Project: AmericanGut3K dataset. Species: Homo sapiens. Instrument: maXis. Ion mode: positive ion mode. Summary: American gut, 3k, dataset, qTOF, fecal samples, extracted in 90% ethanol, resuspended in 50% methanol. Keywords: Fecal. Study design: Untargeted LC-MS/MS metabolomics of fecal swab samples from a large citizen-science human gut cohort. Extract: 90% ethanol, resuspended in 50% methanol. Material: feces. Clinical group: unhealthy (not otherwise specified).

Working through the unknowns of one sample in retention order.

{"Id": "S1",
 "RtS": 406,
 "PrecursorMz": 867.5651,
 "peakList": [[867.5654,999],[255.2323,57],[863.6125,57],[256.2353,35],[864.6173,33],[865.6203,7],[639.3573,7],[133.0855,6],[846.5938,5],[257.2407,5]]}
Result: Tentative composition C42H84NaO16+. This ion alone may not settle the call.

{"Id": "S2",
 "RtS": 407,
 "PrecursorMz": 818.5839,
 "peakList": [[255.2325,999,"C16H31O2+"],[818.5837,851,"C40H84NO15+ precursor"],[256.2358,152],[133.0859,71],[89.0595,51,"C4H9O2+"],[801.5587,48,"C40H81O15+ (NH3 lost)"]]}
Result: [M+NH4]+ of C40H80O15; probably CCCCCCCCCCCCCC(=O)OCCOCCOCCOCCOCCOCCOCCOCCOCCOCCOCCOCCOCCO or a near isomer. Likely class: Fatty Acyls.
Possible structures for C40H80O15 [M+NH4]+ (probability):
CCCCCCCCCCCCCC(=O)OCCOCCOCCOCCOCCOCCOCCOCCOCCOCCOCCOCCOCCO (0.78)
something else (0.22)

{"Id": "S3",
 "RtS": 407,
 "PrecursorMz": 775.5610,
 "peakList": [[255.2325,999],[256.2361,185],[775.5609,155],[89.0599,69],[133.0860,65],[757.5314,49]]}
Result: Tentative composition C39H81O14+. The selected precursor is its M+2 isotope peak.

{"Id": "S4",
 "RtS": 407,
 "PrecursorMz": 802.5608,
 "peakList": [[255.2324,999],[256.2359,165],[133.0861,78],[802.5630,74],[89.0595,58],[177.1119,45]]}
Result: Small ions: 89.0595 C4H9O2+.

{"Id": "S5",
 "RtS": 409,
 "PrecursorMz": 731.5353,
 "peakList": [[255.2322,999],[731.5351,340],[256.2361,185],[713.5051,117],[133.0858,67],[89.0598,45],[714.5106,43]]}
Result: Tentative composition C37H77O13+. The selected precursor is its M+2 isotope peak.

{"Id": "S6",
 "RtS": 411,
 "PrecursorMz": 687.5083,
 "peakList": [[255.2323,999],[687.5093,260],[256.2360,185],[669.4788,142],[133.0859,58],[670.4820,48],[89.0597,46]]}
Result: Tentative composition C35H73O12+. The selected precursor is its M+2 isotope peak.

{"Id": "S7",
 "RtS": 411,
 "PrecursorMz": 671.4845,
 "peakList": [[255.2322,999,"C16H31O2+"],[256.2355,176],[669.4787,104],[133.0860,63],[89.0597,49]]}
Result: Tentative composition C36H72KO8+.
Possible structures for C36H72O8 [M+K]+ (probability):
CCCCCCCCCCCCCC(=O)OCCOCCOCCOCCOCCOCCOCCCCCCCCCC (in silico) (0.17)
something else (0.83)

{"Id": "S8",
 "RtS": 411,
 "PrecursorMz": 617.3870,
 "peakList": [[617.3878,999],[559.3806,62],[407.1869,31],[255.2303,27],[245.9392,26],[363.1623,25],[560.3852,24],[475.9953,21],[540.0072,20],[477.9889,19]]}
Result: C30H58NaO11+; most likely C30H58O11 as [M+Na]+. No structure assigned.

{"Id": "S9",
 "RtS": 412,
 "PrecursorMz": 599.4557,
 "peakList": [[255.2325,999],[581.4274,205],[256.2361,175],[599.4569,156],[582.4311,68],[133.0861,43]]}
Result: Tentative composition C31H65O10+. The selected precursor is its M+2 isotope peak.

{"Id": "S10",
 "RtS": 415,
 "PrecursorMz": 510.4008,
 "peakList": [[255.2326,999,"C16H31O2+"],[256.2356,172],[493.3754,129,"C26H53O8+ (NH3 lost)"],[510.4002,106,"C26H56NO8+ precursor"],[494.3764,47]]}
Result: [M+NH4]+ of C26H52O8; a weak lead is CCCCCCCCCCCCCC(=O)OCCOCCOCCOCCOCCOCCO or something close to it. Likely class: Fatty Acyls.
Possible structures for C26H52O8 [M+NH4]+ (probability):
CCCCCCCCCCCCCC(=O)OCCOCCOCCOCCOCCOCCO (0.60)
something else (0.40)

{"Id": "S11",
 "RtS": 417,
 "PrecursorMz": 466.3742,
 "peakList": [[255.2322,999,"C16H31O2+"],[256.2358,156],[449.3476,139,"C24H49O7+ (NH3 lost)"],[450.3483,49],[466.3723,48,"C24H52NO7+ precursor"]]}
Result: [M+NH4]+ of C24H48O7; a weak lead is CCCCCCCCCCCCCC(=O)OCCOCCOCCOCCOCCO or something close to it. Likely class: Fatty Acyls.
Possible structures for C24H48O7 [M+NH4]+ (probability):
CCCCCCCCCCCCCC(=O)OCCOCCOCCOCCOCCO (0.66)
something else (0.34)

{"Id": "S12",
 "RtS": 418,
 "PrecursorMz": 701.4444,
 "peakList": [[701.4458,999,"C35H66NaO12+ precursor"],[199.1326,150,"C11H19O3+"],[563.2999,96,"C25H48NaO12+"],[547.3077,83],[215.1277,64,"C11H19O4+"],[133.0869,51],[89.0585,38],[548.3134,35],[227.2039,31],[564.3057,25]]}
Result: C35H66NaO12+; most likely C35H66O12 as [M+Na]+. No structure assigned. This ion alone may not settle the call.

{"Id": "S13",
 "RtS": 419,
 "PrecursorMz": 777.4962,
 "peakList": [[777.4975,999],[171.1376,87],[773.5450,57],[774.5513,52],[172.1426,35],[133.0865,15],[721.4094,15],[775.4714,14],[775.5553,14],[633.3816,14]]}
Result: Tentative composition C38H74NaO14+.

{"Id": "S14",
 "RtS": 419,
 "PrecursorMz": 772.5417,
 "peakList": [[171.1385,999,"C10H19O2+"],[772.5426,362],[172.1404,81]]}
Result: [M+NH4]+ of C38H74O14, probably CCCCCCCC(=O)OCCOCCOCCOCCOCCOCCOCCOCCOCCOCCOCCOC(=O)CCCCCCC. Likely class: Glycerolipids.
Possible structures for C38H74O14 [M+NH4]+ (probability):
CCCCCCCC(=O)OCCOCCOCCOCCOCCOCCOCCOCCOCCOCCOCCOC(=O)CCCCCCC (0.72)
CCCCCCCC(=O)OCCOCCOCCOCCOCCOCCOCCOCCOCCOCCOCCOC(=O)C(CC)CCCC (0.06)
CCCCC(CC)C(=O)OCCOCCOCCOCCOCCOCCOCCOCCOCCOCCOCCOC(=O)C(CC)CCCC (0.04)
something else (0.18)

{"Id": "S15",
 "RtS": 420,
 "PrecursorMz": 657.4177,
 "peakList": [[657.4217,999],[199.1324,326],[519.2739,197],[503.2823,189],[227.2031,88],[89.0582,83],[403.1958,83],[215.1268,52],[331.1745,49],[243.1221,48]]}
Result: Not annotated.

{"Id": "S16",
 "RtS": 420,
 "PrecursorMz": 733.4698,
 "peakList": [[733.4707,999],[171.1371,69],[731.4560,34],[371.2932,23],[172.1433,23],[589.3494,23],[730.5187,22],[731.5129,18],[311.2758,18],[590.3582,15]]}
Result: Ion formula C36H70NaO13+; adduct and structure open. A better scan would help confirm this.

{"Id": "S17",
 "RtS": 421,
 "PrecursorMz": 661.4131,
 "peakList": [[661.4146,999,"C32H62NaO12+ precursor"],[519.2784,739,"C23H44NaO11+"],[503.2820,718,"C23H44NaO10+"],[658.4236,215],[504.2824,165],[520.2808,133],[403.1897,121],[329.1585,117],[227.2018,109],[215.0906,85,"C10H15O5+"]]}
Result: C32H62NaO12+; most likely C32H62O12 as [M+Na]+. No structure assigned.

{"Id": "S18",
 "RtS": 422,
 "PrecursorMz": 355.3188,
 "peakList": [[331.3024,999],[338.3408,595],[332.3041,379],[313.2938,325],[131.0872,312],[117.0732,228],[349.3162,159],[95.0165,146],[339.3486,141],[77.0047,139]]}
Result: Ion formula C22H43O3+; adduct and structure open. A better scan would help confirm this. Much of the strong signal is not assigned to this ion.

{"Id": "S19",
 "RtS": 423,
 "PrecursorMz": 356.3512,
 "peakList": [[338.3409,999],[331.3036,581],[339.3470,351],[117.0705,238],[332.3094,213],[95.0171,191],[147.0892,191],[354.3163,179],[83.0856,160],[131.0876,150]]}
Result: Ion formula C22H46NO2+; adduct and structure open.

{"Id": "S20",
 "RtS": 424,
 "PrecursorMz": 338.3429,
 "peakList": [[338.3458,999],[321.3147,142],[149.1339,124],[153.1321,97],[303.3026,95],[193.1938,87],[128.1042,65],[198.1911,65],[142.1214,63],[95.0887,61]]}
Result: Mass differences fit NH3 to 321.3147.

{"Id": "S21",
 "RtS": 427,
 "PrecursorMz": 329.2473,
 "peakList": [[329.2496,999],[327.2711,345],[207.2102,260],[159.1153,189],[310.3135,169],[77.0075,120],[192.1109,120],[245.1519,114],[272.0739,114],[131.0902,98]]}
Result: Tentative composition C22H33O2+.

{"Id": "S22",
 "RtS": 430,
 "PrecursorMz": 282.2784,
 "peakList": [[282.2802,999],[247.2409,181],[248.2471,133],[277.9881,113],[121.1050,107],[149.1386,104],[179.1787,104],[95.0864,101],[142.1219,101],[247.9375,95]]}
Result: Tentative composition C18H36NO+.

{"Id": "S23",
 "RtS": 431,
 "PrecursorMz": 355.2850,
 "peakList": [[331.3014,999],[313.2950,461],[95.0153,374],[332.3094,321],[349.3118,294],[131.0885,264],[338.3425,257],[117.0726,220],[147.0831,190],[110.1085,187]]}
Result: Tentative composition C21H39O4+. Much of the strong signal is not assigned to this ion.

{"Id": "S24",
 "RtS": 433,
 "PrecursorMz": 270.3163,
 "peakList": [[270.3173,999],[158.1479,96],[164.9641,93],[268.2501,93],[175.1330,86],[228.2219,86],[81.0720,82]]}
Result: Tentative composition C18H40N+.

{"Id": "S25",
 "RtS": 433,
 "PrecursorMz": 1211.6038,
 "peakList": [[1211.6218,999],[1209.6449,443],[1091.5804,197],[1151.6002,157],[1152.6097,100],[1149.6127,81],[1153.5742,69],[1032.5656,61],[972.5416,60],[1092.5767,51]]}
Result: Tentative composition C57H95O27+.

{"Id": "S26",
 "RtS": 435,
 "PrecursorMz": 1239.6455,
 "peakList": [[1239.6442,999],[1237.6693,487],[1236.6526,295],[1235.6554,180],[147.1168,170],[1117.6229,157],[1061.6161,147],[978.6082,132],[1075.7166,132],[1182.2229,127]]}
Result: Small ions: 147.1168 C11H15+.

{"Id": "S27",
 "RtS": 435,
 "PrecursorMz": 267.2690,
 "peakList": [[109.1014,999,"C8H13+"],[267.2673,960,"C18H35O+ precursor"],[95.0867,689],[83.0853,648,"C6H11+"],[123.1170,494,"C9H15+"],[228.2364,480],[249.2540,332],[81.0706,324,"C6H9+"],[97.1009,261,"C7H13+"],[137.1311,255]]}
Result: Ion formula C18H35O+; adduct and structure open. A better scan would help confirm this.

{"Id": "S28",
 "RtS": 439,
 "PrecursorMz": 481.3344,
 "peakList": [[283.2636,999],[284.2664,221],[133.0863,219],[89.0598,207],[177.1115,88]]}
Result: Small ions: 89.0598 C4H9O2+. Possible markers: 89.0598 (polyethylene glycol unit).

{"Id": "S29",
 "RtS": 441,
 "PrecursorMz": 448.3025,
 "peakList": [[283.2632,999,"C18H35O2+"],[89.0594,261],[284.2654,221],[95.0857,126,"C7H11+"],[171.1388,107,"C10H19O2+"],[98.9845,92],[285.2715,88],[239.2351,84],[255.2346,79],[109.1028,67]]}
Result: Tentative composition C26H42NO5+. A better scan would help confirm this.

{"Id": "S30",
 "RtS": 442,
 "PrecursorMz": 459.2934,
 "peakList": [[459.2943,999,"C24H43O8+ precursor"],[283.2619,924,"C18H35O2+"],[133.0868,151],[89.0576,143],[284.2636,125],[177.1133,109],[239.2370,95,"C16H31O+"],[456.2871,67],[171.1415,53]]}
Result: Tentative composition C24H43O8+. A better scan would help confirm this.

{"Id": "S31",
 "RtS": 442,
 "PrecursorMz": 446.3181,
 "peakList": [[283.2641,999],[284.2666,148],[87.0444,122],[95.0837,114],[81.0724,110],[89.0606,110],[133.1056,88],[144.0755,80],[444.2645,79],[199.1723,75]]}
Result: Small ions: 89.0606 C4H9O2+, 87.0444 C4H7O2+.

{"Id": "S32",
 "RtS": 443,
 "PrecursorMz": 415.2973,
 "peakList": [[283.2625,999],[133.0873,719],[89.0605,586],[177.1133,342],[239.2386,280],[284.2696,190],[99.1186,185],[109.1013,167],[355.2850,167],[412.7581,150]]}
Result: Small ions: 109.1013 C8H13+, 89.0605 C4H9O2+. Possible markers: 89.0605 (polyethylene glycol unit).

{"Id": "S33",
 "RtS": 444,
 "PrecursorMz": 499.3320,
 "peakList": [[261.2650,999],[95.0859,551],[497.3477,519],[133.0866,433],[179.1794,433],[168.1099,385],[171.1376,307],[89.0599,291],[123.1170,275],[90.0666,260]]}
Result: Small ions: 123.1170 C9H15+, 95.0859 C7H11+, 89.0599 C4H9O2+. Possible markers: 89.0599 (polyethylene glycol unit).

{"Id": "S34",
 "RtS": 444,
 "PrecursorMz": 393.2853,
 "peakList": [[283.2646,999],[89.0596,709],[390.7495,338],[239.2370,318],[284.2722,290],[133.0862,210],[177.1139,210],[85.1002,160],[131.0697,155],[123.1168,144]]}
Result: Small ions: 123.1168 C9H15+, 89.0596 C4H9O2+, 85.1002 C6H13+. Possible markers: 89.0596 (polyethylene glycol unit).
